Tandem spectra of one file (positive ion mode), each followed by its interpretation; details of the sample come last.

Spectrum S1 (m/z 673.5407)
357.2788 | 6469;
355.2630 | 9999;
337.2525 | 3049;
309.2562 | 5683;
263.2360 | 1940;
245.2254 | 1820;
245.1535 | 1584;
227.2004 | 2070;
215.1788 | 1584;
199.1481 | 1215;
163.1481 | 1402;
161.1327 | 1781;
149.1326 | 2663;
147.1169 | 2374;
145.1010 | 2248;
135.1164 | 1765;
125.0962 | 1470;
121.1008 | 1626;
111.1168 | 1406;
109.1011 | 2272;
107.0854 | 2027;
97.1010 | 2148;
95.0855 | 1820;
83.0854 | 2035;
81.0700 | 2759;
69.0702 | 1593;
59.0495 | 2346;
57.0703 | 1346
[M+H]+ of C42H72O6; a weak lead is CCCCCCCCC=CCCCCCCCC(=O)OC1CCC2(C)C(C1)CC(O)C1C2CC(O)C2(C)C(C(C)CCC(=O)O)CCC12 or something close to it. Likely class: Steroids and steroid derivatives. Retention 9.1 min.
Annotated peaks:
57.0703 C4H9+
59.0495 C3H7O+
69.0702 C5H9+
81.0700 C6H9+
83.0854 C6H11+
95.0855 C7H11+
97.1010 C7H13+
107.0854 C8H11+
109.1011 C8H13+
111.1168 C8H15+
121.1008 C9H13+
125.0962 C8H13O+
135.1164 C10H15+
145.1010 C11H13+
147.1169 C11H15+
149.1326 C11H17+
161.1327 C12H17+
163.1481 C12H19+
199.1481 C15H19+
215.1788 C16H23+
227.2004 C14H27O2+
245.1535 C16H21O2+
245.2254 C18H29+
263.2360 C18H31O+
309.2562 C23H33+
337.2525 C24H33O+
355.2630 C24H35O2+
357.2788 C24H37O2+

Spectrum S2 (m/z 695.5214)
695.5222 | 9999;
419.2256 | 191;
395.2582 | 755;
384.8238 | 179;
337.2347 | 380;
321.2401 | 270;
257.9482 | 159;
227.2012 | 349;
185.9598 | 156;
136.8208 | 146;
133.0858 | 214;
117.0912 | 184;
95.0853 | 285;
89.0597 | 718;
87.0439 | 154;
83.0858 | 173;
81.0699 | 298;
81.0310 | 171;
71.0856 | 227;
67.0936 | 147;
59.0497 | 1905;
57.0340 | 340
Ion C42H72NaO6+, likely [M+Na]+ of C42H72O6; structure open. A better scan would help confirm this. Retention 9.1 min.
Annotated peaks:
57.0340 C3H5O+
59.0497 C3H7O+
71.0856 C5H11+
81.0310 C3H6NaO+
81.0699 C6H9+
83.0858 C6H11+
87.0439 C4H7O2+
95.0853 C7H11+
117.0912 C6H13O2+
227.2012 C14H27O2+
321.2401 C18H34NaO3+
337.2347 C18H34NaO4+
695.5222 C42H72NaO6+ precursor

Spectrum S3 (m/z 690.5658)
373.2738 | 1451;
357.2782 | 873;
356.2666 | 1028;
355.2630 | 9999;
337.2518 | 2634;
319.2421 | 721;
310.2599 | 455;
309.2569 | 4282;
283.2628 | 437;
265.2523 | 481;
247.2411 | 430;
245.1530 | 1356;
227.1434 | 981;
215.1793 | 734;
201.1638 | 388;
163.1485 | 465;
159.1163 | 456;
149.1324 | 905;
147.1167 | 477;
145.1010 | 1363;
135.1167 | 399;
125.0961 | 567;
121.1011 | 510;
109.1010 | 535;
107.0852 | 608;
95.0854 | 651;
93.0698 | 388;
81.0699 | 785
Ion C42H76NO6+, likely [M+NH4]+ of C42H72O6; structure open. Likely class: Steroids and steroid derivatives. Retention 9.1 min.
Ranked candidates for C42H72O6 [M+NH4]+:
CCCCCCCCC=CCCCCCCCC(=O)OC1CCC2(C)C(C1)CC(O)C1C2CC(O)C2(C)C(C(C)CCC(=O)O)CCC12: 0.12
CCCCCCC(O)CCCCCCCCCCC(=O)OC1CCC2(C)C(CCC3C2CC(=O)C2(C)C(C(C)CCC(=O)O)CCC32)C1 (in silico): 0.05
not listed: 0.83
Annotated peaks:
81.0699 C6H9+
95.0854 C7H11+
107.0852 C8H11+
109.1010 C8H13+
121.1011 C9H13+
125.0961 C8H13O+
145.1010 C11H13+
147.1167 C11H15+
149.1324 C11H17+
159.1163 C12H15+
163.1485 C12H19+
215.1793 C16H23+
227.1434 C16H19O+
245.1530 C16H21O2+
247.2411 C18H31+
265.2523 C18H33O+
283.2628 C18H35O2+
309.2569 C23H33+
319.2421 C24H31+
337.2518 C24H33O+
355.2630 C24H35O2+
357.2782 C24H37O2+
373.2738 C24H37O3+

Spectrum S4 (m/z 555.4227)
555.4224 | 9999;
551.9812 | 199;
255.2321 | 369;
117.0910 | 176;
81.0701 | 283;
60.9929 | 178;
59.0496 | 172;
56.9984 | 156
Ion C30H60NaO7+, likely [M+Na]+ of C30H60O7; structure open. This ion alone may not settle the call. Retention 9.1 min.
Annotated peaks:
59.0496 C3H7O+
60.9929 CHO3+
81.0701 C6H9+
117.0910 C6H13O2+
255.2321 C16H31O2+
555.4224 C30H60NaO7+ precursor

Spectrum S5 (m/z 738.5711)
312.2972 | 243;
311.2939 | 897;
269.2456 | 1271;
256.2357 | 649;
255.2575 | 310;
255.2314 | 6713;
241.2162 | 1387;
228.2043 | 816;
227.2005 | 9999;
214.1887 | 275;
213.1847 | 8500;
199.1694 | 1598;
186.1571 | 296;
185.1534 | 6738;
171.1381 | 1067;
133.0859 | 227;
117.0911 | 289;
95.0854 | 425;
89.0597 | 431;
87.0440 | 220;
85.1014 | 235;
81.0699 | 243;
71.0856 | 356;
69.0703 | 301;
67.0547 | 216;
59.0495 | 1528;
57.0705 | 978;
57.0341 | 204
Small ions: 171.1381 C10H19O2+, 59.0495 C3H7O+, 57.0705 C4H9+. Candidate ion formulas, none certain: C39H80NO11+ (84% of fragment height). Retention 9.1 min.

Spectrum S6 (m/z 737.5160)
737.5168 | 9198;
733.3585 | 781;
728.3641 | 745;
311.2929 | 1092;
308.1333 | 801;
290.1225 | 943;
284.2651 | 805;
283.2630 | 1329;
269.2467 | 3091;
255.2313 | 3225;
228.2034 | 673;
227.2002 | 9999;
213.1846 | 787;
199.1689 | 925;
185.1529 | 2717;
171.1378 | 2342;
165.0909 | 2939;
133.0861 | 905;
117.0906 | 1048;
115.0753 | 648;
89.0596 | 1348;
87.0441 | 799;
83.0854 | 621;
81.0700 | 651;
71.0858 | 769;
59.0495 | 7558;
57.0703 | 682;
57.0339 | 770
Small ions: 133.0861 C6H13O3+, 115.0753 C6H11O2+, 89.0596 C4H9O2+, 87.0441 C4H7O2+, 83.0854 C6H11+, 81.0700 C6H9+, 71.0858 C5H11+, 59.0495 C3H7O+, 57.0703 C4H9+, 57.0339 C3H5O+. Candidate ion formulas, none certain: C42H73O10+ (86% of fragment height). Retention 9.2 min.

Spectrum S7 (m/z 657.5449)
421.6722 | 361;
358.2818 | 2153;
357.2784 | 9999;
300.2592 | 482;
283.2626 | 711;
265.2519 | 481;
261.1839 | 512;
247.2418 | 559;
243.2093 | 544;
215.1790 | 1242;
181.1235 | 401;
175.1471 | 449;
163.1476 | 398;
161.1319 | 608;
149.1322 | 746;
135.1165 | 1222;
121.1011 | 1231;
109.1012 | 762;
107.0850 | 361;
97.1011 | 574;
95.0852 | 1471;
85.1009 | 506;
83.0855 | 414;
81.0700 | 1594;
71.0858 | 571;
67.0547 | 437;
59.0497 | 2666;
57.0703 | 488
Best ion formula, uncertain: C42H73O5+. This ion alone may not settle the call. Retention 9.2 min.
Annotated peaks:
57.0703 C4H9+
59.0497 C3H7O+
67.0547 C5H7+
71.0858 C5H11+
81.0700 C6H9+
83.0855 C6H11+
85.1009 C6H13+
95.0852 C7H11+
97.1011 C7H13+
109.1012 C8H13+
121.1011 C9H13+
135.1165 C10H15+
149.1322 C11H17+
161.1319 C12H17+
175.1471 C13H19+
215.1790 C16H23+
243.2093 C18H27+
247.2418 C18H31+
261.1839 C17H25O2+
265.2519 C18H33O+
283.2626 C18H35O2+
357.2784 C24H37O2+

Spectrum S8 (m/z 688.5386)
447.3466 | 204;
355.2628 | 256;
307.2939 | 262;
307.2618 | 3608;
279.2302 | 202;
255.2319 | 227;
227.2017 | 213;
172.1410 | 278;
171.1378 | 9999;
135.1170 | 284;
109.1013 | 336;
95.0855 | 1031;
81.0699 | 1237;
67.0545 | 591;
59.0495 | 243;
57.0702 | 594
Small ions: 95.0855 C7H11+, 81.0699 C6H9+, 67.0545 C5H7+, 57.0702 C4H9+. Retention 9.2 min.

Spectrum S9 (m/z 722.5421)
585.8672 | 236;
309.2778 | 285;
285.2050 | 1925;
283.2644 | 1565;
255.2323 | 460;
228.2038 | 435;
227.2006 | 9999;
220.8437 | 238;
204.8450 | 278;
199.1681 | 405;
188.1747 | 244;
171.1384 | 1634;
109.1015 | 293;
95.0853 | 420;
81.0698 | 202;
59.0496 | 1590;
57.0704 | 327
Small ions: 171.1384 C10H19O2+, 59.0496 C3H7O+. Candidate ion formulas, none certain: C38H76NO11+ (78% of fragment height). Retention 9.3 min.

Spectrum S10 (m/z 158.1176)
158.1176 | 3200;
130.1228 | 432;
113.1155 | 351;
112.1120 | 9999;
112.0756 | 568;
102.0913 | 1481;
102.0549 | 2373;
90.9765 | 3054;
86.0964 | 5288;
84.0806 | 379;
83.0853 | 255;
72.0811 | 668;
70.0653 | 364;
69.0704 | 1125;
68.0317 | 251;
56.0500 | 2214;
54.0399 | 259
Ion C8H16NO2+, likely [M+H]+ of C8H15NO2; structure open. Likely class: Carboxylic acids and derivatives. Retention 9.3 min.
Ranked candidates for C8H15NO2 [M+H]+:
2-(ethenylamino)-4-methylpentanoic acid, C=CNC(CC(C)C)C(=O)O: 0.07
2-methyl-4-(2-methylpropyl)-1,3-oxazolidin-5-one, CC(C)CC1NC(C)OC1=O: 0.07
not listed: 0.86
Annotated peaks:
56.0500 C3H6N+
69.0704 C5H9+ loss of C3H7NO2
72.0811 C4H10N+ loss of C4H6O2
86.0964 C5H12N+ loss of C3H4O2
102.0549 C4H8NO2+ loss of C4H8
102.0913 C5H12NO+ loss of C3H4O
112.0756 C6H10NO+ loss of C2H6O
112.1120 C7H14N+ loss of CH2O2
130.1228 C7H16NO+ loss of CO
158.1176 C8H16NO2+ precursor

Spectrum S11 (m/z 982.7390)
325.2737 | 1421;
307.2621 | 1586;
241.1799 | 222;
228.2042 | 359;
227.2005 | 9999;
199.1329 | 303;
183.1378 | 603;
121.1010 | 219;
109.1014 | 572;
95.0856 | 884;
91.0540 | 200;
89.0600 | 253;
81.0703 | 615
Small ions: 109.1014 C8H13+, 95.0856 C7H11+, 81.0703 C6H9+. Retention 9.3 min.

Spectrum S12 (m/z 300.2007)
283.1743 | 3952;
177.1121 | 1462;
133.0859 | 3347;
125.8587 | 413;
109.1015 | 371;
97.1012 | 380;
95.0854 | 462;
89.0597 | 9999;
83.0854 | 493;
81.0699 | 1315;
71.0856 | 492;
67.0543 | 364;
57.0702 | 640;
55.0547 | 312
[M+NH4]+ of C12H26O7, probably Hexaethylene glycol, OCCOCCOCCOCCOCCOCCO. Likely class: Organooxygen compounds. Retention 9.3 min.
Ranked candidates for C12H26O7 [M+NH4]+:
Hexaethylene glycol, OCCOCCOCCOCCOCCOCCO: 0.72
not listed: 0.28
Annotated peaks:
57.0702 C4H9+
71.0856 C5H11+
81.0699 C6H9+
83.0854 C6H11+
89.0597 C4H9O2+
95.0854 C7H11+
133.0859 C6H13O3+
283.1743 C12H27O7+ loss of NH3

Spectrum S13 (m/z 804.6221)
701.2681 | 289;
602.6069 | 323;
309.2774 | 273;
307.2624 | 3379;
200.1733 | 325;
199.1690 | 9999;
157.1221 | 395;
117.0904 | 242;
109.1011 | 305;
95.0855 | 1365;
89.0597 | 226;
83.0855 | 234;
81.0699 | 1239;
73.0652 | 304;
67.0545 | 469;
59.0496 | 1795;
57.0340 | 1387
Small ions: 95.0855 C7H11+, 81.0699 C6H9+, 59.0496 C3H7O+, 57.0340 C3H5O+. Retention 9.4 min.

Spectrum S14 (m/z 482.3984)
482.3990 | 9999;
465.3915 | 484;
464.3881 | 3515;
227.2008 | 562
Best ion formula, uncertain: C32H52NO2+. Retention 9.4 min.
Annotated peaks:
227.2008 C14H27O2+
464.3881 C32H50NO+ loss of H2O
482.3990 C32H52NO2+ precursor

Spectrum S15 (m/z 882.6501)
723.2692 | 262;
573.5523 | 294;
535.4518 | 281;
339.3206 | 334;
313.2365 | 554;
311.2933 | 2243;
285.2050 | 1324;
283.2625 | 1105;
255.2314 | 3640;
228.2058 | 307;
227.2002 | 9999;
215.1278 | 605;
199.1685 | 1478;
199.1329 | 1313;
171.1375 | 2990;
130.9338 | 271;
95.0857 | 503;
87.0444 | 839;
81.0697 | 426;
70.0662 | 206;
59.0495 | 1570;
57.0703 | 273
Small ions: 95.0857 C7H11+, 87.0444 C4H7O2+, 59.0495 C3H7O+. Retention 9.5 min.

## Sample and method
Organism or sample type: Homo sapiens
MS platform: Q Exactive
Study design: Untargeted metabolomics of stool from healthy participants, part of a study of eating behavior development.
Sample: clinical group: healthy; material: stool; method: C18 RP-UHPLC, Q Exactive, positive mode; extract: ethanol-water (9:1)
Dataset: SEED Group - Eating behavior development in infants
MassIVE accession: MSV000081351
